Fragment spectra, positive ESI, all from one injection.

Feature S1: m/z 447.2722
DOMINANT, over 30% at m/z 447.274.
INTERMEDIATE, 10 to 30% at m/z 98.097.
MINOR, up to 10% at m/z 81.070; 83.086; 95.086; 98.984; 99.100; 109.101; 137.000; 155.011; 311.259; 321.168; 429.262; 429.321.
Likely formula C24H40O6 ([M+Na]+, ion C24H40NaO6+). Estimated probability 0.93. Retention 10.3 min.
Annotated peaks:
  447.274 = C24H40NaO6+ precursor
  429.262 = C24H38NaO5+ loss of H2O
  321.168 = C16H26NaO5+ loss of C8H14O
  311.259 = C19H35O3+ loss of C5H5NaO3
  109.101 = C8H13+
  95.086 = C7H11+
  83.086 = C6H11+
  81.070 = C6H9+

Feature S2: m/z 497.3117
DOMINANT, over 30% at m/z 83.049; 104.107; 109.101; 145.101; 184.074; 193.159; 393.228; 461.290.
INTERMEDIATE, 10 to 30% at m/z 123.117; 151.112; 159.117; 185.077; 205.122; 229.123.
Mass differences fit 2 H2O to 461.290. Low-mass fragments fit 159.117 C12H15+, 151.112 C10H15O+, 145.101 C11H13+, 123.117 C9H15+, 109.101 C8H13+, 104.107 C5H14NO+, 83.049 C5H7O+. No confident formula. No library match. Retention 10.3 min.

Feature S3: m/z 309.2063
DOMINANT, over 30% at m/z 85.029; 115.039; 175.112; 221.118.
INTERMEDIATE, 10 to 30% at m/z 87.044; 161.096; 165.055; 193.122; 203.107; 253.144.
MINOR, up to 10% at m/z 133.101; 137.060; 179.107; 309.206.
Likely formula C18H28O4 ([M+H]+, ion C18H29O4+). Estimated probability 0.84. Retention 10.3 min.
Annotated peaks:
  309.206 = C18H29O4+ precursor
  253.144 = C14H21O4+ loss of C4H8
  221.118 = C13H17O3+ loss of C5H12O
  193.122 = C12H17O2+ loss of C6H12O2
  179.107 = C11H15O2+ loss of C7H14O2
  175.112 = C12H15O+ loss of C6H14O3
  165.055 = C9H9O3+ loss of C9H20O
  161.096 = C11H13O+ loss of C7H16O3
  137.060 = C8H9O2+ loss of C10H20O2
  115.039 = C5H7O3+ loss of C13H22O
  87.044 = C4H7O2+
  85.029 = C4H5O2+

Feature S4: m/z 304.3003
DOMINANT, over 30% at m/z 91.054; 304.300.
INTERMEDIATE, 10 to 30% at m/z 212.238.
[M]+ of C21H38N: Benzododecinium, CCCCCCCCCCCC[N+](C)(C)Cc1ccccc1, or an isomer much like it. Estimated probability 0.97. Retention 10.3 min.
Annotated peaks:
  304.300 = C21H38N+ precursor
  212.238 = C14H30N+ loss of C7H8
  91.054 = C7H7+
Chance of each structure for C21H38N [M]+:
  Benzododecinium, CCCCCCCCCCCC[N+](C)(C)Cc1ccccc1 (97%)
  none of these (3%)

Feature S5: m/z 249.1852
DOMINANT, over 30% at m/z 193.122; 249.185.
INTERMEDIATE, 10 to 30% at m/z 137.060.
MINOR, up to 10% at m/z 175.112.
[M+H]+ of C16H24O2, probably 3',5'-Bis(tert-butyl)-4'-hydroxyacetophenone, CC(=O)c1cc(C(C)(C)C)c(O)c(C(C)(C)C)c1. Estimated probability 0.86. Retention 10.3 min.
Annotated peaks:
  249.185 = C16H25O2+ precursor
  193.122 = C12H17O2+ (piece *c1cc(C(C)=O)cc(C(C)(C)C)c1O)
  137.060 = C8H9O2+ loss of C8H16
Chance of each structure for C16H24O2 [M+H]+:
  3',5'-Bis(tert-butyl)-4'-hydroxyacetophenone, CC(=O)c1cc(C(C)(C)C)c(O)c(C(C)(C)C)c1 (86%)
  1-(3,5-dibutyl-4-hydroxyphenyl)ethanone, CCCCc1cc(C(C)=O)cc(CCCC)c1O (4%)
  none of these (10%)

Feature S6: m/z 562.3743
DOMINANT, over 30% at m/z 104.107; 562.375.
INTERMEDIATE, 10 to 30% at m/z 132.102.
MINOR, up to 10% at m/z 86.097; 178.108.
Tentatively LDGCC 22:6, CCC=CCC=CCC=CCC=CCC=CCC=CCCC(=O)OCC(O)COC(OCC[N+](C)(C)C)C(=O)[O-] or a related isomer (C32H51NO7, [M+H]+). Estimated probability 0.67. Retention 10.3 min.
Annotated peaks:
  562.375 = C32H52NO7+ precursor
  132.102 = C6H14NO2+
  104.107 = C5H14NO+
  86.097 = C5H12N+
Chance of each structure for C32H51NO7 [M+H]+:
  LDGCC 22:6, CCC=CCC=CCC=CCC=CCC=CCC=CCCC(=O)OCC(O)COC(OCC[N+](C)(C)C)C(=O)[O-] (67%)
  CCC=CCC=CCC=CCC=CCC=CCC=CCCC(=O)OC(CO)COC(OCC[N+](C)(C)C)C(=O)[O-] (in silico) (3%)
  none of these (30%)

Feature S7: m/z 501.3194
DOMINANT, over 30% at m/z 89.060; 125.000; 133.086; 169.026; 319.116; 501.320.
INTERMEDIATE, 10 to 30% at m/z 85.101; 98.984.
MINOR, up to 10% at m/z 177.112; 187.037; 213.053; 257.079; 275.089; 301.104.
Tentatively CCCCCCCCCCCCCOCCOCCOCCOCCOCCOP(=O)(O)O or a related isomer (C23H49O9P, [M+H]+). Estimated probability 0.50. Retention 10.3 min.
Annotated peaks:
  501.320 = C23H50O9P+ precursor
  319.116 = C10H24O9P+ loss of C13H26
  301.104 = C10H22O8P+
  275.089 = C8H20O8P+
  257.079 = C8H18O7P+
  213.053 = C6H14O6P+
  187.037 = C4H12O6P+
  177.112 = C8H17O4+
  169.026 = C4H10O5P+
  125.000 = C2H6O4P+
  98.984 = H4O4P+
  89.060 = C4H9O2+
  85.101 = C6H13+
Chance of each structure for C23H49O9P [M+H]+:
  CCCCCCCCCCCCCOCCOCCOCCOCCOCCOP(=O)(O)O (21%)
  none of these (79%)

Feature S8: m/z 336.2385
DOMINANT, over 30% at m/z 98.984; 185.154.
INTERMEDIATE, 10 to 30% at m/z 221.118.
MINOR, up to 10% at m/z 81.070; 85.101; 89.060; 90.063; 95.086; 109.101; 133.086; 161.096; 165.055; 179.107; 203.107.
Tentative composition C16H34NO6+. The call may need more than this one scan. Some main peaks are unassigned, so the spectrum may be mixed. Retention 10.4 min.

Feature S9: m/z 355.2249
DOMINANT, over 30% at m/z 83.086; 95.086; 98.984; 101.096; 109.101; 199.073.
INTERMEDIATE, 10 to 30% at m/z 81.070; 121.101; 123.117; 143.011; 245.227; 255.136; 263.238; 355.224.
Likely formula C16H35O6P ([M+H]+, ion C16H36O6P+). This scan alone may not settle the call. Estimated probability 0.84. Retention 10.4 min.
Annotated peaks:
  355.224 = C16H36O6P+ precursor
  255.136 = C10H24O5P+ loss of C6H12O
  199.073 = C6H16O5P+ loss of C10H20O
  143.011 = C2H8O5P+
  123.117 = C9H15+
  121.101 = C9H13+
  109.101 = C8H13+
  101.096 = C6H13O+
  98.984 = H4O4P+
  95.086 = C7H11+
  83.086 = C6H11+
  81.070 = C6H9+
Chance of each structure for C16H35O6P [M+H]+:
  CCCCOCCOP(=O)(OCCCC)OCCOCCCC (in silico) (17%)
  none of these (83%)

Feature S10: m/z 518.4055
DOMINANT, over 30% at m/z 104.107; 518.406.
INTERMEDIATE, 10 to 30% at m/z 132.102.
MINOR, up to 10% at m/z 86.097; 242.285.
Tentatively LDGCC 18:0, CCCCCCCCCCCCCCCCCC(=O)OCC(O)COC(OCC[N+](C)(C)C)C(=O)[O-] or a related isomer (C28H55NO7, [M+H]+). Estimated probability 0.61. Retention 10.4 min.
Annotated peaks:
  518.406 = C28H56NO7+ precursor
  242.285 = C16H36N+
  132.102 = C6H14NO2+
  104.107 = C5H14NO+
Chance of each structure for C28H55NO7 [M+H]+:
  LDGCC 18:0, CCCCCCCCCCCCCCCCCC(=O)OCC(O)COC(OCC[N+](C)(C)C)C(=O)[O-] (61%)
  none of these (39%)

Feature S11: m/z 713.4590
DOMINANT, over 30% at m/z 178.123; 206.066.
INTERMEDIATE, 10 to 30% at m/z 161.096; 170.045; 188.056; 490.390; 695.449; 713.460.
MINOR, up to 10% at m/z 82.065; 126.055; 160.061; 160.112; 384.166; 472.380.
Tentative composition C37H65N2O11+. Estimated probability 0.79. Retention 10.4 min.
Annotated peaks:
  713.460 = C37H65N2O11+ precursor
  695.449 = C37H63N2O10+ loss of H2O
  490.390 = C30H52NO4+
  472.380 = C30H50NO3+
  384.166 = C18H26NO8+
  206.066 = C7H12NO6+
  188.056 = C7H10NO5+
  178.123 = C11H16NO+
  170.045 = C7H8NO4+
  161.096 = C11H13O+
  160.112 = C11H14N+
  160.061 = C6H10NO4+
  126.055 = C6H8NO2+
  82.065 = C5H8N+

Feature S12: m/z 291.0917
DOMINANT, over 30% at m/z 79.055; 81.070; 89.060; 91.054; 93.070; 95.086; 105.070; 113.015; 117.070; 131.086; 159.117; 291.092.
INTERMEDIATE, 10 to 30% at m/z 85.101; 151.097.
Low-mass fragments fit 159.117 C12H15+, 151.097 C6H15O4+, 105.070 C8H9+, 95.086 C7H11+, 93.070 C7H9+, 91.054 C7H7+, 89.060 C4H9O2+, 85.101 C6H13+, 81.070 C6H9+, 79.055 C6H7+. Candidate ion formulas, none certain: C13H21ClO3P+ (score 0.09, explains 95%). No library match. Retention 10.4 min.

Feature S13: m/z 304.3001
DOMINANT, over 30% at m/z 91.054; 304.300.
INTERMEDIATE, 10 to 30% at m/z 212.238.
[M]+ of C21H38N: Benzododecinium, CCCCCCCCCCCC[N+](C)(C)Cc1ccccc1, or an isomer much like it. Estimated probability 0.97. Retention 10.4 min.
Annotated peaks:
  304.300 = C21H38N+ precursor
  212.238 = C14H30N+ loss of C7H8
  91.054 = C7H7+
Chance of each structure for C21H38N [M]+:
  Benzododecinium, CCCCCCCCCCCC[N+](C)(C)Cc1ccccc1 (97%)
  none of these (3%)

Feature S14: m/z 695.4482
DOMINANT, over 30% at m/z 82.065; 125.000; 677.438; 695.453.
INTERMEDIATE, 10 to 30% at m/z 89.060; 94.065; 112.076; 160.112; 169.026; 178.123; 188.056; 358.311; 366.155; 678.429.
Tentative composition C37H63N2O10+. Another ion of the same compound would help confirm this. Estimated probability 0.75. Retention 10.4 min.
Annotated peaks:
  695.453 = C37H63N2O10+ precursor
  677.438 = C37H61N2O9+ loss of H2O
  366.155 = C18H24NO7+
  358.311 = C24H40NO+
  188.056 = C7H10NO5+
  178.123 = C11H16NO+
  160.112 = C11H14N+
  112.076 = C6H10NO+
  94.065 = C6H8N+
  82.065 = C5H8N+

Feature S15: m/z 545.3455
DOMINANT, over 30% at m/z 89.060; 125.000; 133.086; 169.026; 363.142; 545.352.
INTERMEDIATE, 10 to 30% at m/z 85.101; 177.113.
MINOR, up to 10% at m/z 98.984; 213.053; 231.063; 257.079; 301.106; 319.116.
Tentatively CCCCCCCCCCCCCOCCOCCOCCOCCOCCOCCOP(=O)(O)O or a related isomer (C25H53O10P, [M+H]+). Estimated probability 0.50. Retention 10.4 min.
Annotated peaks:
  545.352 = C25H54O10P+ precursor
  363.142 = C12H28O10P+ loss of C13H26
  319.116 = C10H24O9P+
  301.106 = C10H22O8P+
  257.079 = C8H18O7P+
  231.063 = C6H16O7P+
  213.053 = C6H14O6P+
  177.113 = C8H17O4+
  169.026 = C4H10O5P+
  125.000 = C2H6O4P+
  98.984 = H4O4P+
  89.060 = C4H9O2+
  85.101 = C6H13+
Chance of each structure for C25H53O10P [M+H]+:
  CCCCCCCCCCCCCOCCOCCOCCOCCOCCOCCOP(=O)(O)O (18%)
  CC(C)CCCCCCCCCCOCCOCCOCCOCCOCCOCCOP(=O)(O)O (8%)
  none of these (74%)

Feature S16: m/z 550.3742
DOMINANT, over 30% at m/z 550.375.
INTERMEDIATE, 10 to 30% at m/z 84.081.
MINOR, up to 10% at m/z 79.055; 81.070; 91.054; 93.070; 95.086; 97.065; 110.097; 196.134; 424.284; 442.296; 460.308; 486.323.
Tentative composition C31H52NO7+. This scan alone may not settle the call. Estimated probability 0.68. Retention 10.5 min.
Annotated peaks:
  550.375 = C31H52NO7+ precursor
  486.323 = C29H44NO5+ loss of C2H8O2
  460.308 = C27H42NO5+ loss of C4H10O2
  196.134 = C11H18NO2+
  110.097 = C7H12N+
  97.065 = C6H9O+
  95.086 = C7H11+
  93.070 = C7H9+
  91.054 = C7H7+
  84.081 = C5H10N+
  81.070 = C6H9+
  79.055 = C6H7+

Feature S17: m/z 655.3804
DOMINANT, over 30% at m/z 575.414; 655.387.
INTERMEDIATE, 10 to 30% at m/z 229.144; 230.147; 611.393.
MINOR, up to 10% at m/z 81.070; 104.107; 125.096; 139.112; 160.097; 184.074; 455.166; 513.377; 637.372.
Mass differences fit HPO3 to 575.414. Low-mass fragments fit 139.112 C9H15O+, 125.096 C8H13O+, 104.107 C5H14NO+. No confident formula. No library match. Retention 10.5 min.

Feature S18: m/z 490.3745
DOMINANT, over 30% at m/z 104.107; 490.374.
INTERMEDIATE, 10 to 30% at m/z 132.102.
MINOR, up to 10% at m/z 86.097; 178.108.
Likely LDGCC 16:0, CCCCCCCCCCCCCCCC(=O)OCC(O)COC(OCC[N+](C)(C)C)C(=O)[O-] or a close isomer (C26H51NO7, [M+H]+). Estimated probability 0.84. Retention 10.5 min.
Annotated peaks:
  490.374 = C26H52NO7+ precursor
  178.108 = C7H16NO4+
  132.102 = C6H14NO2+
  104.107 = C5H14NO+
  86.097 = C5H12N+
Chance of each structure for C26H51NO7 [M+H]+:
  LDGCC 16:0, CCCCCCCCCCCCCCCC(=O)OCC(O)COC(OCC[N+](C)(C)C)C(=O)[O-] (84%)
  none of these (16%)

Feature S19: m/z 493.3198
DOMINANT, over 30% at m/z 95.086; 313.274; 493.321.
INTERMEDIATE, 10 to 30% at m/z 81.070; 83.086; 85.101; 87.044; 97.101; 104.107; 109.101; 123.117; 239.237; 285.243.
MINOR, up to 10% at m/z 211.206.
Low-mass fragments fit 123.117 C9H15+, 109.101 C8H13+, 104.107 C5H14NO+, 97.101 C7H13+, 95.086 C7H11+, 87.044 C4H7O2+, 85.101 C6H13+, 83.086 C6H11+, 81.070 C6H9+. No confident formula. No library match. Retention 10.5 min.

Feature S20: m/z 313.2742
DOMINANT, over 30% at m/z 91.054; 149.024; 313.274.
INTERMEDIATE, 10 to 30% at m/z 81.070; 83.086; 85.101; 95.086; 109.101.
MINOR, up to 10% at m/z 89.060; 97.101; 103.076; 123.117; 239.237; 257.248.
Tentatively the lipid MG 16:0 (C19H38O4, [M+H-H2O]+). Estimated probability 0.56. Retention 10.5 min.
Annotated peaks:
  313.274 = C19H37O3+ precursor
  257.248 = C16H33O2+ loss of C3H4O
  123.117 = C9H15+ loss of C10H22O3
  109.101 = C8H13+
  97.101 = C7H13+
  95.086 = C7H11+
  91.054 = C7H7+
  85.101 = C6H13+
  83.086 = C6H11+
  81.070 = C6H9+

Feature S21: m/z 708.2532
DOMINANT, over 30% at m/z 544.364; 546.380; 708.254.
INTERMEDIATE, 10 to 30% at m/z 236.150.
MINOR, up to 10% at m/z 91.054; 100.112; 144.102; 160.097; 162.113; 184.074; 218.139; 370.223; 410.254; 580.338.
Low-mass fragments fit 144.102 C7H14NO2+, 100.112 C6H14N+. No confident formula. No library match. Retention 10.5 min.

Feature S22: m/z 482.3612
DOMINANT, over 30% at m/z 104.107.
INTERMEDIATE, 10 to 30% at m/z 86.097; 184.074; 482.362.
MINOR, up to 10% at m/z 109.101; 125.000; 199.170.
Probably LPC O-16:0, C24H52NO6P, as [M+H]+. Estimated probability 0.84. Retention 10.5 min.
Annotated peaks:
  482.362 = C24H53NO6P+ precursor
  199.170 = C12H23O2+
  184.074 = C5H15NO4P+
  125.000 = C2H6O4P+
  104.107 = C5H14NO+
  86.097 = C5H12N+

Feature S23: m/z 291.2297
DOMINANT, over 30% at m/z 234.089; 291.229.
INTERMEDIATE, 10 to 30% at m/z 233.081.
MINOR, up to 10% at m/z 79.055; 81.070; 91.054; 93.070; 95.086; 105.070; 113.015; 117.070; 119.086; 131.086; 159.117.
Tentative composition C17H32NaO2+. This scan alone may not settle the call. Retention 10.5 min.

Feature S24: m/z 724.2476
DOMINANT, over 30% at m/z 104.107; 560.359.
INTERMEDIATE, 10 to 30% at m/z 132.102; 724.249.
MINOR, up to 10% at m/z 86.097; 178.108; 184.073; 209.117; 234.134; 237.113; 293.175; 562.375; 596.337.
Low-mass fragments fit 132.102 C6H14NO2+, 104.107 C5H14NO+. No confident formula. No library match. Retention 10.5 min.

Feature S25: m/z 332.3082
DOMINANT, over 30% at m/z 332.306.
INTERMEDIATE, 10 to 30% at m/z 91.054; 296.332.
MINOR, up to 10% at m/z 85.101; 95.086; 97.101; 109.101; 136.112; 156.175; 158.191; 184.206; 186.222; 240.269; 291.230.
Ion formula C20H43ClN+; adduct and structure open. This scan alone may not settle the call. Estimated probability 0.95. Retention 10.5 min.
Annotated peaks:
  332.306 = C20H43ClN+ precursor
  296.332 = C20H42N+ loss of HCl
  240.269 = C16H34N+ loss of C4H9Cl
  186.222 = C12H28N+ loss of C8H15Cl
  184.206 = C12H26N+ loss of C8H17Cl
  158.191 = C10H24N+ loss of C10H19Cl
  156.175 = C10H22N+ loss of C10H21Cl
  97.101 = C7H13+
  85.101 = C6H13+

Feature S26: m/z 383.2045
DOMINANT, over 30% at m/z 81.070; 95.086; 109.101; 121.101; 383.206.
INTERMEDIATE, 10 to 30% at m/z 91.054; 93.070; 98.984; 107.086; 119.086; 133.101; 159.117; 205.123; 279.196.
Tentatively Tributyl citrate, CCCCOC(=O)CC(O)(CC(=O)OCCCC)C(=O)OCCCC or a related isomer (C18H32O7, [M+Na]+). Another ion of the same compound would help confirm this. Estimated probability 0.62. Retention 10.6 min.
Annotated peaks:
  383.206 = C18H32NaO7+ precursor
  279.196 = C17H27O3+ loss of CH5NaO4
  205.123 = C13H17O2+ loss of C5H15NaO5
  159.117 = C12H15+
  121.101 = C9H13+
  119.086 = C9H11+
  109.101 = C8H13+
  107.086 = C8H11+
  95.086 = C7H11+
  93.070 = C7H9+
  91.054 = C7H7+
  81.070 = C6H9+

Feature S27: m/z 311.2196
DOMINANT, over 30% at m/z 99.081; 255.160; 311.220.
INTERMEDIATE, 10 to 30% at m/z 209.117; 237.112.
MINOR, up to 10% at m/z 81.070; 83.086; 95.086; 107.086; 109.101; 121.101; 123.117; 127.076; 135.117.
Low-mass fragments fit 109.101 C8H13+, 107.086 C8H11+, 99.081 C6H11O+, 95.086 C7H11+, 83.086 C6H11+, 81.070 C6H9+. No confident formula. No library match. Retention 10.7 min.

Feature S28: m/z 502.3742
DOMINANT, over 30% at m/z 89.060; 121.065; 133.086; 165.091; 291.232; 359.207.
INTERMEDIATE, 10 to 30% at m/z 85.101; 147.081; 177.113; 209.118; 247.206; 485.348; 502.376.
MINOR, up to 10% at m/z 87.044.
Tentatively CCCCCCCCCc1ccc(OCCOCCOCCOCCOCCOCCO)cc1 or a related isomer (C27H48O7, [M+NH4]+). Class: Benzene and substituted derivatives. Estimated probability 0.51. Retention 10.7 min.
Annotated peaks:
  502.376 = C27H52NO7+ precursor
  485.348 = C27H49O7+ loss of NH3
  359.207 = C18H31O7+ loss of C9H21N
  247.206 = C17H27O+
  209.118 = C12H17O3+
  165.091 = C10H13O2+
  147.081 = C10H11O+
  121.065 = C8H9O+
  87.044 = C4H7O2+
  85.101 = C6H13+
Chance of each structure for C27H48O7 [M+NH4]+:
  CCCCCCC(C)(C)c1ccc(OCCOCCOCCOCCOCCOCCO)cc1 (21%)
  CCCCCCCCCc1ccc(OCCOCCOCCOCCOCCOCCO)cc1 (14%)
  none of these (65%)

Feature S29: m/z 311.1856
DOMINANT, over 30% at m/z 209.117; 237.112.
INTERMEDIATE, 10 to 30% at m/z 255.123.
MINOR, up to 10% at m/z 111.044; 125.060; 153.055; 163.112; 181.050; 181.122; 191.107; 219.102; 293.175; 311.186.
Tentative composition C17H27O5+. Estimated probability 0.83. Retention 10.7 min.
Annotated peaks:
  311.186 = C17H27O5+ precursor
  293.175 = C17H25O4+ loss of H2O
  255.123 = C13H19O5+ loss of C4H8
  237.112 = C13H17O4+ loss of C4H10O
  209.117 = C12H17O3+ loss of C5H10O2
  191.107 = C12H15O2+ loss of C5H12O3
  181.050 = C9H9O4+ loss of C8H18O
  153.055 = C8H9O3+ loss of C9H18O2
  111.044 = C6H7O2+

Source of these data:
Source given for the study: environmental samples
Mass spectrometer: Q Exactive
Study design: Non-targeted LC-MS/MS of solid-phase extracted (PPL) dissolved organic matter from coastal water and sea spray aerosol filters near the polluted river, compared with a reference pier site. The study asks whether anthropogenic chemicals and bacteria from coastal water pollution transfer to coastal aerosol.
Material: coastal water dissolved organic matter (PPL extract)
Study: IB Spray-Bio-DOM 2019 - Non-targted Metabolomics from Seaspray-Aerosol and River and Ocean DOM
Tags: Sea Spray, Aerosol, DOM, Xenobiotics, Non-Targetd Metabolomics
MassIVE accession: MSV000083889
